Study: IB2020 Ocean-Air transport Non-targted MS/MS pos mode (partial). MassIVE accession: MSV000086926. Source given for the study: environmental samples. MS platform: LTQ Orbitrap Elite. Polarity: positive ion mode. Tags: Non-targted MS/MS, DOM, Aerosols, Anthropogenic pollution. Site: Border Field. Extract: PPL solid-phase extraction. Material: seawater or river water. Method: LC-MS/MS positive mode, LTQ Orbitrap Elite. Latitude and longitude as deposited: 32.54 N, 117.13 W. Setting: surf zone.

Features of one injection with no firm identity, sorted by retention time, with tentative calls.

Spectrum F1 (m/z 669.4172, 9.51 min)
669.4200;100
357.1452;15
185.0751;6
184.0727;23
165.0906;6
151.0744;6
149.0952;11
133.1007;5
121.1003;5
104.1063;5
Small ions: 165.0906 C10H13O2+, 149.0952 C10H13O+, 133.1007 C10H13+, 121.1003 C9H13+, 104.1063 C5H14NO+.

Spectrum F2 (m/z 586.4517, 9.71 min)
283.1731;26 = C12H27O7+
227.1995;56 = C14H27O2+
133.0854;57 = C6H13O3+
125.0958;29 = C8H13O+
117.0907;33 = C6H13O2+
97.1008;18 = C7H13+
89.0592;57 = C4H9O2+
71.0850;100 = C5H11+
59.0488;18 = C3H7O+
57.0695;28 = C4H9+
Tentatively CCCCCCCCCCCOCCOCCOCCOCCOCCOCCOCCOCCOCCO or a related isomer (C29H60O10, [M+NH4]+). Confidence 0.51.
Possible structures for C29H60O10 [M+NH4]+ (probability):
CCCCCCCCOCC(C)OCC(C)OCC(C)OCCOCCOCCOCCOCCOCCO (in silico) 12%
CCCCC(CC)COCC(C)OCC(C)OCC(C)OCCOCCOCCOCCOCCOCCO (in silico) 8%
CCCCCCCCCCCOCCOCCOCCOCCOCCOCCOCCOCCOCCO 5%
something else 75%

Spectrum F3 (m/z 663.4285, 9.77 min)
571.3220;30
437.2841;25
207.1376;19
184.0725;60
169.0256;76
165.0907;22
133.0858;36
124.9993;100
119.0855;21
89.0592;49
Small ions: 165.0907 C10H13O2+, 133.0858 C6H13O3+, 89.0592 C4H9O2+.

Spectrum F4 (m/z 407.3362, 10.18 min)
389.2834;30
389.2446;9
239.1477;10 = C10H23O6+ (loss of C12H24)
135.1166;10 = C10H15+
133.0854;56
130.0856;9
89.0592;100
85.1007;20 = C6H13+
71.0851;21 = C5H11+
57.0701;10 = C4H9+
Tentatively Laureth-5, CCCCCCCCCCCCOCCOCCOCCOCCOCCO or a related isomer (C22H46O6, [M+H]+). Confidence 0.53.
Possible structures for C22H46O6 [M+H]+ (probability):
Laureth-5, CCCCCCCCCCCCOCCOCCOCCOCCOCCO 36%
CCCCCCCCC(C)CCOCCOCCOCCOCCOCCO 6%
something else 58%

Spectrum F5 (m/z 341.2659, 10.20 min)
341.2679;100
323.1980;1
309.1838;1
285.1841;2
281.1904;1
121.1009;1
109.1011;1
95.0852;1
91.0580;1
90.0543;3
Small ions: 121.1009 C9H13+, 109.1011 C8H13+, 95.0852 C7H11+, 90.0543 C3H8NO2+.

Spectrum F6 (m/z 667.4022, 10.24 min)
467.2498;3
466.2477;29
465.2443;100 = C23H38NaO8+
444.2658;2
443.2625;8 = C23H39O8+
265.1404;2
226.1126;2
225.1091;18 = C10H18NaO4+
203.1272;7 = C10H19O4+
125.0956;4
Ion C34H60NaO11+, likely [M+Na]+ of C34H60O11; structure open. Confidence 0.75.

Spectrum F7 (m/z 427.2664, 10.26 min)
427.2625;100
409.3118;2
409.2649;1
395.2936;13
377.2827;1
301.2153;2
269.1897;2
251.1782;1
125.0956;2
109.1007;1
Small ions: 125.0956 C8H13O+, 109.1007 C8H13+.

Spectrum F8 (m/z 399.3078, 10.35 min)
399.3061;100 = C21H44NaO5+ (precursor)
118.0572;1
117.0541;2 = C5H9O3+
Tentatively 2-[2-[2-(2-tridecoxyethoxy)ethoxy]ethoxy]ethanol, CCCCCCCCCCCCCOCCOCCOCCOCCO or a related isomer (C21H44O5, [M+Na]+). Class: Organooxygen compounds. This ion alone may not settle the call. Confidence 0.53.
